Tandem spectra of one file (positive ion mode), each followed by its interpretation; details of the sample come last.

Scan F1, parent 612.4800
dominant	293.1738 [C17H25O4+]
major	294.1819	275.1678	195.1020 [C11H15O3+]	183.1014 [C10H15O3+]	167.1066 [C10H15O2+]	149.0980	99.0448 [C5H7O2+]
minor	447.3513	299.0630	233.1559	229.1105	211.0986	193.0877	165.0932	155.0717	153.0925	151.1126 [C10H15O+]	139.0768	137.0972 [C9H13O+]	121.1023 [C9H13+]	111.0815 [C7H11O+]	109.1022 [C8H13+]	109.0658 [C7H9O+]	95.0860 [C7H11+]	83.0498 [C5H7O+]	81.0704 [C6H9+]	59.0610
Result: Best ion formula, uncertain: C35H66NO7+. Eluted at 6.1 min.

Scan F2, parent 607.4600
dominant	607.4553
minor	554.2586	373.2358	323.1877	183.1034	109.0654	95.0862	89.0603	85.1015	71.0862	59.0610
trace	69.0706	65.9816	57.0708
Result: Fragments with one fitting formula: 95.0862 C7H11+, 89.0603 C4H9O2+, 85.1015 C6H13+, 71.0862 C5H11+, 69.0706 C5H9+, 59.0610 C2H7N2+, 57.0708 C4H9+. Eluted at 6.0 min.

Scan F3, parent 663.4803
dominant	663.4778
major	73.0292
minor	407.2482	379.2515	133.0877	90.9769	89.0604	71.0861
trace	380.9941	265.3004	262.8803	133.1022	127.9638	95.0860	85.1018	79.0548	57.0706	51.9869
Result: Fragments with one fitting formula: 95.0860 C7H11+, 89.0604 C4H9O2+, 85.1018 C6H13+, 79.0548 C6H7+, 73.0292 C3H5O2+, 71.0861 C5H11+, 57.0706 C4H9+. Eluted at 6.0 min.

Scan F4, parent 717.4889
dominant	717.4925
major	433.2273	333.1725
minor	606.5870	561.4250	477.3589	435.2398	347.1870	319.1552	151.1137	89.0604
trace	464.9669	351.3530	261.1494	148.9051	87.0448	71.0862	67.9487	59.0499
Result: Fragments with one fitting formula: 89.0604 C4H9O2+, 87.0448 C4H7O2+, 71.0862 C5H11+, 59.0499 C3H7O+. Eluted at 6.0 min.

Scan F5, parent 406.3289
dominant	406.3299 [C25H44NO3+ (precursor)]	360.3229 [C24H42NO+]
major	361.3323
minor	282.0659	269.7838	203.0676	184.8910	90.9771
trace	56.0870
Result: Best ion formula, uncertain: C25H44NO3+. This scan alone may not settle the call. Eluted at 6.0 min.
Ranked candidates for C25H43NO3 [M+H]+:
  2-amino-3-(4-hexadecoxyphenyl)propanoic acid, CCCCCCCCCCCCCCCCOc1ccc(CC(N)C(=O)O)cc1, p=0.14
  2-(hexadecylamino)-3-(4-hydroxyphenyl)propanoic acid, CCCCCCCCCCCCCCCCNC(Cc1ccc(O)cc1)C(=O)O, p=0.07
  something else, p=0.79

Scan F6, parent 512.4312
dominant	211.1328 [C12H19O3+]	193.1223 [C12H17O2+]	175.1118 [C12H15O+]	99.0439 [C5H7O2+]
major	133.1012 [C10H13+]	113.0596 [C6H9O2+]	101.0597 [C5H9O2+]	85.0648 [C5H9O+]
minor	447.3561	212.1364	194.1257	176.1174	165.1295	157.1009 [C12H13+]	151.1133	147.1166 [C11H15+]	129.0546 [C6H9O3+]	125.0609 [C7H9O2+]	105.0698 [C8H9+]	100.0478	83.0862 [C6H11+]	83.0499 [C5H7O+]	81.0705 [C6H9+]	55.0550 [C4H7+]
trace	119.0863	107.0863	95.0859	79.0547
Result: C30H58NO5+; most likely C30H54O5 as [M+NH4]+. No structure assigned. Eluted at 6.1 min.

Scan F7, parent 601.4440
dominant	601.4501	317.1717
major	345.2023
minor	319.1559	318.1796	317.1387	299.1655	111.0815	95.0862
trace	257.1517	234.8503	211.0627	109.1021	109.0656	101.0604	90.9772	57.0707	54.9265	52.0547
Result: Fragments with one fitting formula: 111.0815 C7H11O+, 95.0862 C7H11+. Candidate ion formulas, none certain: C35H62NaO6+, score 0.09. Eluted at 6.0 min.

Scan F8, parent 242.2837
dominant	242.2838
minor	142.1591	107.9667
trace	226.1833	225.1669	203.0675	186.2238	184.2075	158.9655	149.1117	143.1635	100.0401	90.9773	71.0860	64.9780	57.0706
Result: Composition C16H36N+; not identified further. Eluted at 6.0 min.

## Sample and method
Sample origin: Homo sapiens
Instrument: Q Exactive
Preparation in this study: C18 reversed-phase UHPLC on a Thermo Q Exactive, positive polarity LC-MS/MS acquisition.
Material: feces
Method: C18 RP-UHPLC, positive mode, Q Exactive
Study: ONR HumanStudy
Accession: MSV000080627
